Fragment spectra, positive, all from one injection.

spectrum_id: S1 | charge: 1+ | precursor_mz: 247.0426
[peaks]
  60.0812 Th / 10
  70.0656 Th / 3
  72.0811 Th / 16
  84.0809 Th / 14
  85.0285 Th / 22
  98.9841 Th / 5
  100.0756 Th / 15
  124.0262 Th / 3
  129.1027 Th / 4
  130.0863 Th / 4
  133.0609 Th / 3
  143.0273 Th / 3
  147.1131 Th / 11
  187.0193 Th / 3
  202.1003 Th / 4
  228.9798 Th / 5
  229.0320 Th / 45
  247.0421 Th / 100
Losses from the precursor: H2O to 229.0320. Small ions: 85.0285 C4H5O2+. Commonly read as 85.0285 (the acylcarnitine marker), though other structures fit. Candidate ion formulas, none certain: C5H15N2O5S2+ (score 0.13, explains 66%). Retention time: 0.3 min.

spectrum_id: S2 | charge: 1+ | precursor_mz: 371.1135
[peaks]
  97.0285 Th / 21 [C5H5O2+]
  136.0618 Th / 100 [C5H6N5+]
  137.0467 Th / 2
  154.9426 Th / 3
  172.9524 Th / 3
  184.0744 Th / 8
  200.0380 Th / 2
  218.0496 Th / 3
  272.9689 Th / 35
  273.0009 Th / 4
  277.9960 Th / 4
  290.9801 Th / 19
  291.0173 Th / 15
Ion C13H19N6O5S+, likely [M+H]+ of C13H18N6O5S; structure open. Estimated probability 0.70. Retention time: 0.3 min.
Candidates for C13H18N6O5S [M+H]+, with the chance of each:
s-adenosyl-l-cysteine, Nc1ncnc2c1ncn2C1OC(CSCC(N)C(=O)O)C(O)C1O, p=28%
Nc1ncnc2c1ncn2C1OC(COC(=O)C(N)CS)C(O)C1O (in silico), p=7%
other, p=65%

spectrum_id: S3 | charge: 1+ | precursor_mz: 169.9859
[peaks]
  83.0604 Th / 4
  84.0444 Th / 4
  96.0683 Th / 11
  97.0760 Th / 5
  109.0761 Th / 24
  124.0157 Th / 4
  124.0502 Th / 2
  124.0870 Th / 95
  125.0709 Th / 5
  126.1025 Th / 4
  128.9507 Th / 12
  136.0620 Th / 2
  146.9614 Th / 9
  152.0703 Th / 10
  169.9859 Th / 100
Reads as inorganic or metal-containing ion. A better scan would help confirm this. Estimated probability 0.78. Retention time: 0.3 min.

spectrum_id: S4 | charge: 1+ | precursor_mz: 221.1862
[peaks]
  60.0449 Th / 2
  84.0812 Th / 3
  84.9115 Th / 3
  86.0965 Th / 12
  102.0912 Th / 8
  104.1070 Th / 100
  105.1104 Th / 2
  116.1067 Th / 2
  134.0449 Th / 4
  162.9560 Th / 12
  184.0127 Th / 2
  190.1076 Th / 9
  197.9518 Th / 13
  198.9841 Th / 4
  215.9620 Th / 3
Small ions: 104.1070 C5H14NO+, 102.0912 C5H12NO+, 86.0965 C5H12N+. Commonly read as 104.1070 (choline), though other structures fit. Candidate ion formulas, none certain: C10H25N2O3+ (score 0.27, explains 46%). Retention time: 0.3 min.

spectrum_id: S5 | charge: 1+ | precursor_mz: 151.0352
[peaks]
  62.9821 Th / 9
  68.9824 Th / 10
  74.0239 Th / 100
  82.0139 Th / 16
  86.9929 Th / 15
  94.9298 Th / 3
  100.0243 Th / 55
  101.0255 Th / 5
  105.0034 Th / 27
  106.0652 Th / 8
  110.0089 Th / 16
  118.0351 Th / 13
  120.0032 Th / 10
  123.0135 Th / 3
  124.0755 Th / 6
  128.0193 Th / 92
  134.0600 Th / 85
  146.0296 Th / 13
Reads as magnesium adduct ion (MgC5H7N2O2+). A better scan would help confirm this. Estimated probability 0.77. Retention time: 0.2 min.

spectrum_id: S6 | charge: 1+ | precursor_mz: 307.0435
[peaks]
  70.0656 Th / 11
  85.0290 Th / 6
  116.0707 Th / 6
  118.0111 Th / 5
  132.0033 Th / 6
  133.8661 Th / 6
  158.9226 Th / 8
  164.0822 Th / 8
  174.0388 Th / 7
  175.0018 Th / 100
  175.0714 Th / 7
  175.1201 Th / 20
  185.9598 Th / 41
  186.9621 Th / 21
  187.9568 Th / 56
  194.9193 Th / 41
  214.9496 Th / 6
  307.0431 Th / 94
Ion formula probably C10H12KN4O5+. This ion alone may not settle the call. Retention time: 0.3 min.

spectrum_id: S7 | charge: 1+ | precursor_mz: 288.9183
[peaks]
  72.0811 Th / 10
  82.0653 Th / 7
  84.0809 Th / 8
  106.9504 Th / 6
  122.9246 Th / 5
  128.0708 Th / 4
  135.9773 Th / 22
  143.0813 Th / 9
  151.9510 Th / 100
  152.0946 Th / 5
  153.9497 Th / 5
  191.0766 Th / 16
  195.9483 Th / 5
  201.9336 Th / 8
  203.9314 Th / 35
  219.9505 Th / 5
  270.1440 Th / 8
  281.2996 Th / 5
Reads as inorganic or metal-containing ion. Estimated probability 0.80. Retention time: 0.2 min.

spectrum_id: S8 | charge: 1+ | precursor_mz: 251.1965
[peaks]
  56.0376 Th / 3
  76.0896 Th / 3
  84.0810 Th / 5 [C5H10N+]
  102.0912 Th / 5 [C5H12NO+]
  126.0218 Th / 13
  134.1175 Th / 100 [C6H16NO2+]
  149.0144 Th / 17
  154.0480 Th / 4
  165.0091 Th / 26
  178.0411 Th / 22
  187.8878 Th / 4
  192.0566 Th / 7
  208.0878 Th / 14
Ion formula C11H27N2O4+; adduct and structure open. Likely class: Carboxylic acids and derivatives. A better scan would help confirm this. Estimated probability 0.94. Retention time: 0.3 min.
Candidates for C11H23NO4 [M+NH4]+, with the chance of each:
tert-butyl N,N-bis(2-methoxyethyl)carbamate, COCCN(CCOC)C(=O)OC(C)(C)C, p=25%
other, p=75%

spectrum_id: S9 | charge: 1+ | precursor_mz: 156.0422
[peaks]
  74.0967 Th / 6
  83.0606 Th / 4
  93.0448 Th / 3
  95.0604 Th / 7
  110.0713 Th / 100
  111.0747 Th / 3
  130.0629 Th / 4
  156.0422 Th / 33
Reads as inorganic or metal-containing ion. A better scan would help confirm this. Estimated probability 0.78. Retention time: 0.2 min.

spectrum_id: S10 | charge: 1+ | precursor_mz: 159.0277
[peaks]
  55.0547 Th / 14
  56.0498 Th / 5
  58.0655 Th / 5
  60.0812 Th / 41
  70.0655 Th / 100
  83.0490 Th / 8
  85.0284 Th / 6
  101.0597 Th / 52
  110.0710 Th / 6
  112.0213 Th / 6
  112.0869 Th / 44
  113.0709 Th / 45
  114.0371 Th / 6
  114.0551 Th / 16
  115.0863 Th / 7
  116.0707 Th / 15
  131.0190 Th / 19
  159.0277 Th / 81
Reads as inorganic or metal-containing ion. A better scan would help confirm this. Estimated probability 0.78. Retention time: 0.3 min.

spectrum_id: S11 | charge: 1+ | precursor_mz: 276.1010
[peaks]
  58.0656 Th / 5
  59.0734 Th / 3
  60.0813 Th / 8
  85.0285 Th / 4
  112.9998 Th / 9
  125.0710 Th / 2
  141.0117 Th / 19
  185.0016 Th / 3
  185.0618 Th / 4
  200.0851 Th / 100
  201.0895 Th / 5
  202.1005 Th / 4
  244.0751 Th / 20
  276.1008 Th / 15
Losses from the precursor: CH4O to 244.0751. Candidate ion formulas, none certain: C10H18N3O4S+ (score 0.78, explains 81%). Top candidate: [M+H]+ of C10H17N3O4S. Under C10H18N3O4S+: fragment formulas: 244.0751 C9H14N3O3S+, 200.0851 C8H14N3OS+, 141.0117 C5H5N2OS+, 60.0813 C3H10N+, 58.0656 C3H8N+. Retention time: 0.3 min.

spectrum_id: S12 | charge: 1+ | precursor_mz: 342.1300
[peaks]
  60.0814 Th / 6 [C3H10N+]
  70.0654 Th / 2
  85.0284 Th / 6 [C4H5O2+]
  86.0964 Th / 17 [C5H12N+]
  104.1070 Th / 67 [C5H14NO+]
  110.0715 Th / 2
  124.9998 Th / 3
  159.0653 Th / 2
  184.0733 Th / 100 [C5H15NO4P+]
  324.1204 Th / 2
  342.1310 Th / 11 [C12H25NO8P+ precursor]
Ion C12H25NO8P+, likely [M+H]+ of C12H24NO8P; structure open. Likely class: Glycerophospholipids. Estimated probability 0.84. Retention time: 0.3 min.
Candidates, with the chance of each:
CC(=O)OCC(COP(=O)([O-])OCC[N+](C)(C)C)OC(C)=O as [M+H]+, p=48%
CC(=O)OC(C)C(=O)OCCOP(=O)(O)OCC[N+](C)(C)C as [M+H]+, p=6%
other, p=46%

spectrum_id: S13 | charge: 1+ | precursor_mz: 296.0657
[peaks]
  86.0965 Th / 14 [C5H12N+]
  104.1070 Th / 100 [C5H14NO+ choline]
  169.9857 Th / 8
  236.9925 Th / 26 [C5H11KO6P+ (piece *CCOP(=O)([O-])OCC(O)CO)]
  249.0393 Th / 3
  296.0659 Th / 23 [C8H20KNO6P+ precursor]
Likely Glycero-3-phosphocholine, C[N+](C)(C)CCOP(=O)([O-])OCC(O)CO (C8H20NO6P, [M+K]+). Likely class: Glycerophospholipids. Estimated probability 0.82. Retention time: 0.3 min.
Candidates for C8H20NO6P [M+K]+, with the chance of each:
Glycero-3-phosphocholine, C[N+](C)(C)CCOP(=O)([O-])OCC(O)CO, p=82%
other, p=18%

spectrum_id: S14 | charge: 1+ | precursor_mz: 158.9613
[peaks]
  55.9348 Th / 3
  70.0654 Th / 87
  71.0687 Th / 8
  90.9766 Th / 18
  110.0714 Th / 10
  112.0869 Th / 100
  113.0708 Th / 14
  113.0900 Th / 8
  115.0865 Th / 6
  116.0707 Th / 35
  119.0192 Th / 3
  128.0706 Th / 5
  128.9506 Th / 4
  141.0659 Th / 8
Reads as iron adduct ion (FeC3H5NO3+). A better scan would help confirm this. Estimated probability 0.95. Retention time: 0.2 min.

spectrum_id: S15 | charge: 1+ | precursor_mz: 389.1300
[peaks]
  81.0341 Th / 22 [C5H5O+]
  82.0654 Th / 8 [C5H8N+]
  84.0809 Th / 78 [C5H10N+]
  96.0447 Th / 18 [C5H6NO+]
  110.0602 Th / 8 [C6H8NO+]
  111.0441 Th / 6 [C6H7O2+]
  128.0706 Th / 88 [C6H10NO2+]
  130.0862 Th / 56 [C6H12NO2+]
  147.1135 Th / 21 [C6H15N2O2+]
  159.1133 Th / 14 [C7H15N2O2+]
  225.1233 Th / 100 [C11H17N2O3+]
  255.1336 Th / 6
  273.1457 Th / 22 [C10H26O6P+]
  277.9944 Th / 5
  290.9264 Th / 8
  308.9382 Th / 8
  371.1234 Th / 19
  389.1320 Th / 45 [C12H26N2O10P+ precursor]
Ion C12H26N2O10P+, likely [M+H]+ of C12H25N2O10P; structure open. Estimated probability 0.82. Retention time: 0.3 min.
Candidates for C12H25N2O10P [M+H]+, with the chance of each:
Fructoselysine 6-phosphate, NC(CCCCNCC(=O)C(O)C(O)C(O)COP(=O)(O)O)C(=O)O, p=30%
NC(CCCCNCC(=O)C(OP(=O)(O)O)C(O)C(O)CO)C(=O)O (in silico), p=5%
NCCCCC(NCC(=O)C(OP(=O)(O)O)C(O)C(O)CO)C(=O)O, p=4%
other, p=61%

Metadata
Organism or sample type: Mus musculus
Mass spectrometer: Q Exactive
Study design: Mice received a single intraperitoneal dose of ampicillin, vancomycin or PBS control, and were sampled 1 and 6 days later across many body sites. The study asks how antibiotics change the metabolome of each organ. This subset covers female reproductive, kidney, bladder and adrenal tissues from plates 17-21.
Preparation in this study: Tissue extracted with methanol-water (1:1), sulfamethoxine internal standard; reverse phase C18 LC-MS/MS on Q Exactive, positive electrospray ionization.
Material: kidney
Sex: female
Extract: methanol-water (1:1)
Method: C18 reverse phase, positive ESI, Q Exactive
Project: ABX 3D Mouse Plates 17-21
